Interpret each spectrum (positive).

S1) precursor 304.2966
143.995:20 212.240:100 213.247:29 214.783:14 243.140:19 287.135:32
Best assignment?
The ion is C21H38N+. Likely class: Benzene and substituted derivatives. This scan alone may not settle the call. (p = 0.93). Elutes at 5.6 min.

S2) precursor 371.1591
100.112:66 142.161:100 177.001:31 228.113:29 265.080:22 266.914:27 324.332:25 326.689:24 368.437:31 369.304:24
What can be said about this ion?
By mass alone: 142.161 C9H20N+, 100.112 C6H14N+. Elutes at 6.1 min.

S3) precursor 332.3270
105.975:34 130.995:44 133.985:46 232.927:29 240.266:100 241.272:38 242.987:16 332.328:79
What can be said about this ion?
The ion is C23H42N+. This scan alone may not settle the call. Some main peaks are unassigned, so the spectrum may be mixed. Elutes at 6.0 min.

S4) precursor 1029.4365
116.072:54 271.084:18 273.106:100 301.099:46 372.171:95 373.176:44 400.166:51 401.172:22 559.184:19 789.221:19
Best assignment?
Tentatively CC(C)C(NC(=O)C1Cc2c([nH]c3ccccc23)C2c3ccccc3C(=O)N12)C(=O)N1CCCC1C(=O)O or a related isomer (C29H30N4O5, [2M+H]+). This ion alone may not settle the call. (p = 0.65). Elutes at 4.8 min.

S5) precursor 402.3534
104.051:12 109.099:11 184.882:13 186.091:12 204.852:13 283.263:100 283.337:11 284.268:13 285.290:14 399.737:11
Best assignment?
Tentative composition C23H48NO4+. This scan alone may not settle the call. (p = 0.69). Elutes at 5.9 min.

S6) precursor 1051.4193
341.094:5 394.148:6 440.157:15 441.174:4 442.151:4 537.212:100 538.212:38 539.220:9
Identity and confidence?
Tentative composition C58H60N8NaO10+. This ion alone may not settle the call. Some main peaks are unassigned, so the spectrum may be mixed. Elutes at 4.7 min.

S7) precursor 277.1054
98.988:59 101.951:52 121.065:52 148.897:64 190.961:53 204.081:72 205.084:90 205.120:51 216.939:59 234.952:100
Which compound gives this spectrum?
Tentative composition C15H17O5+. This scan alone may not settle the call. Some main peaks are unassigned, so the spectrum may be mixed. Elutes at 4.6 min.

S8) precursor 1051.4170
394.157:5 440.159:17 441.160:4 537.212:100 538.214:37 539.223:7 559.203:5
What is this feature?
Tentative composition C58H60N8NaO10+. This ion alone may not settle the call. Some main peaks are unassigned, so the spectrum may be mixed. Elutes at 4.8 min.

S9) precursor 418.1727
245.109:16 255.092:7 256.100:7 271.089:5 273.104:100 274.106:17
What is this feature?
Tentative composition C24H24N3O4+. This scan alone may not settle the call. (p = 0.76). Elutes at 4.8 min.

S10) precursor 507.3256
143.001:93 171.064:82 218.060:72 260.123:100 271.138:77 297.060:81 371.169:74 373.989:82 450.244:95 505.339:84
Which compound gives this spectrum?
Tentative composition C29H47O7+. This scan alone may not settle the call. Some main peaks are unassigned, so the spectrum may be mixed. Elutes at 6.3 min.

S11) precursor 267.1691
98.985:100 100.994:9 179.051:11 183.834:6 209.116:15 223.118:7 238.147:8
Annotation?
The ion is C12H28O4P+. Likely class: Organic phosphoric acids and derivatives. This scan alone may not settle the call. (p = 0.97). Elutes at 5.8 min.
Structure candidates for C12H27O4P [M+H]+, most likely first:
0.31 Tributyl phosphate, CCCCOP(=O)(OCCCC)OCCCC
0.04 Triisobutyl phosphate, CC(C)COP(=O)(OCC(C)C)OCC(C)C
0.65 other

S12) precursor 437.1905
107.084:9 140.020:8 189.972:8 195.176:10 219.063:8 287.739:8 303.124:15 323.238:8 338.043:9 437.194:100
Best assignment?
Tentative composition C24H30NaO6+. This scan alone may not settle the call. Elutes at 5.4 min.

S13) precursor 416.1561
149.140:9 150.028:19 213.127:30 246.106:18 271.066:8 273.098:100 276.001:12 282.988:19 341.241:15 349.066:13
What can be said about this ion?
Tentative composition C22H23N3NaO4+. This ion alone may not settle the call. (p = 0.63). Elutes at 4.5 min.

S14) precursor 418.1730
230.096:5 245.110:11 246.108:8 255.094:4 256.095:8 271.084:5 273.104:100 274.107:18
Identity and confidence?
Tentative composition C24H24N3O4+. This scan alone may not settle the call. (p = 0.60). Elutes at 4.8 min.
Structure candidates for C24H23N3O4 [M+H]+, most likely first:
0.20 COc1cc(-c2nc(C(=O)NCC3CCCO3)cc3c2[nH]c2ccccc23)ccc1O
0.80 other

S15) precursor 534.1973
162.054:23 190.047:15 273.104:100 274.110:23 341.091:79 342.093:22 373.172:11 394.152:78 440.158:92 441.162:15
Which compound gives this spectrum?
Ranked ion formulas (unconfirmed): C26H32NO11+, score 0.31. Elutes at 4.8 min.

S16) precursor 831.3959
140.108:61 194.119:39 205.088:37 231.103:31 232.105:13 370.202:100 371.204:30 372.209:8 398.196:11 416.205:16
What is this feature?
Not annotated. Elutes at 4.7 min.

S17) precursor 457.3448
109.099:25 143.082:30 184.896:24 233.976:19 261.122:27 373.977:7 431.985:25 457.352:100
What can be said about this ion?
Ranked ion formulas (unconfirmed): C24H51NaO4P+, score 0.10. Elutes at 7.1 min.

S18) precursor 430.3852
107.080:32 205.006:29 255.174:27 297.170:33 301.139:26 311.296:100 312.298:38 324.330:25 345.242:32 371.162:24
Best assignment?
Tentative composition C25H52NO4+. This scan alone may not settle the call. Some main peaks are unassigned, so the spectrum may be mixed. Elutes at 6.3 min.

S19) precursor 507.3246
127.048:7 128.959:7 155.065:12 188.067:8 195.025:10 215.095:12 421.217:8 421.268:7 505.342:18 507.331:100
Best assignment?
Tentative composition C29H47O7+. This scan alone may not settle the call. Elutes at 6.4 min.

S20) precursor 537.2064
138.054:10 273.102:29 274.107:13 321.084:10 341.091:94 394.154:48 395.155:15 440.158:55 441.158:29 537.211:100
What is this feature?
Likely CC(C)C(NC(=O)C1Cc2c([nH]c3ccccc23)C2c3ccccc3C(=O)N12)C(=O)N1CCCC1C(=O)O or a close isomer (C29H30N4O5, [M+Na]+). (p = 0.82). Elutes at 4.7 min.
Structure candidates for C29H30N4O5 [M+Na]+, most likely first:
0.82 CC(C)C(NC(=O)C1Cc2c([nH]c3ccccc23)C2c3ccccc3C(=O)N12)C(=O)N1CCCC1C(=O)O
0.18 other

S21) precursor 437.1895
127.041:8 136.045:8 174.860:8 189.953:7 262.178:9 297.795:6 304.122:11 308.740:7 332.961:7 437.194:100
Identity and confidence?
Tentative composition C24H30NaO6+. This scan alone may not settle the call. Elutes at 5.3 min.

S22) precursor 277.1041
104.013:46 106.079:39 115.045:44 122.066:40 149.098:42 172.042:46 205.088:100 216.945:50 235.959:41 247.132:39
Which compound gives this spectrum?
Tentative composition C15H17O5+. This scan alone may not settle the call. Some main peaks are unassigned, so the spectrum may be mixed. Elutes at 4.6 min.

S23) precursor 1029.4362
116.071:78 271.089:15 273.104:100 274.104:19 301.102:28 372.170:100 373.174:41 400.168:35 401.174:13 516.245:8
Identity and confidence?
Tentatively CC(C)C(NC(=O)C1Cc2c([nH]c3ccccc23)C2c3ccccc3C(=O)N12)C(=O)N1CCCC1C(=O)O or a related isomer (C29H30N4O5, [2M+H]+). This ion alone may not settle the call. (p = 0.57). Elutes at 4.8 min.

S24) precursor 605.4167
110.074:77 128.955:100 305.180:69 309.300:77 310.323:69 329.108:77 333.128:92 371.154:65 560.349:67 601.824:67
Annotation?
Tentative composition C30H62NaO10+. This ion alone may not settle the call. Some main peaks are unassigned, so the spectrum may be mixed. Elutes at 6.4 min.

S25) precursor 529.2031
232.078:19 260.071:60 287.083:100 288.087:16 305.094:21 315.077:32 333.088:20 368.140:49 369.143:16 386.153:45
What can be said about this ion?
Tentative composition C29H29N4O6+. (p = 0.51). Elutes at 5.0 min.

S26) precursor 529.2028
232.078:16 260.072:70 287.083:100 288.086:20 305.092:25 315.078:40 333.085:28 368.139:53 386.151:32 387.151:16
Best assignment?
Fragments: 368.139 C23H18N3O2+, 315.078 C19H11N2O3+, 260.072 C17H10NO2+, 232.078 C16H10NO+. Tentative composition C29H29N4O6+. (p = 0.51). Elutes at 5.0 min.

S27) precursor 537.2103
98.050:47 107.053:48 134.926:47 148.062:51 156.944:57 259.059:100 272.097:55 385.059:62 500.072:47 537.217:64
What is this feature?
Tentative composition C29H30N4NaO5+. This scan alone may not settle the call. Elutes at 4.9 min.

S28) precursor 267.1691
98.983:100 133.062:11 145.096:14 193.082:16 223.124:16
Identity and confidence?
The ion is C12H28O4P+. This scan alone may not settle the call. (p = 0.91). Elutes at 5.9 min.
Structure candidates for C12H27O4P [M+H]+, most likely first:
0.08 Triisobutyl phosphate, CC(C)COP(=O)(OCC(C)C)OCC(C)C
0.04 Tributyl phosphate, CCCCOP(=O)(OCCCC)OCCCC
0.88 other

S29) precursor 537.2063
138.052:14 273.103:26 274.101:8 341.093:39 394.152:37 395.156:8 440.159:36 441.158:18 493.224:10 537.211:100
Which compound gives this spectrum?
Likely CC(C)C(NC(=O)C1Cc2c([nH]c3ccccc23)C2c3ccccc3C(=O)N12)C(=O)N1CCCC1C(=O)O or a close isomer (C29H30N4O5, [M+Na]+). (p = 0.83). Elutes at 4.7 min.
Structure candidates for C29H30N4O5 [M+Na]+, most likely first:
0.83 CC(C)C(NC(=O)C1Cc2c([nH]c3ccccc23)C2c3ccccc3C(=O)N12)C(=O)N1CCCC1C(=O)O
0.17 other

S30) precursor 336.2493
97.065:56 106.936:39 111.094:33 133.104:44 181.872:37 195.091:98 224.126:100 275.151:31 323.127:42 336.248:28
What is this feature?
Tentative composition C20H34NO3+. This scan alone may not settle the call. Some main peaks are unassigned, so the spectrum may be mixed. Elutes at 7.1 min.

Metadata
Instrument: maXis
Preparation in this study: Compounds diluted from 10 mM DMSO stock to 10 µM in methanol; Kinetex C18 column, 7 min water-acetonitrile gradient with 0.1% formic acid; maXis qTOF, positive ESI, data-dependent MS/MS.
Study design: Spectral library of NIH Natural Product Library compounds, each acquired as a single pure compound at 10 µM in methanol by LC-MS/MS. There is no biological comparison; the runs serve as reference spectra.
Run type: standard
Material: natural product library compound MLS001140855
Method: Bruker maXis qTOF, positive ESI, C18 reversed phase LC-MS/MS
Dataset: NIH Natural Products Library
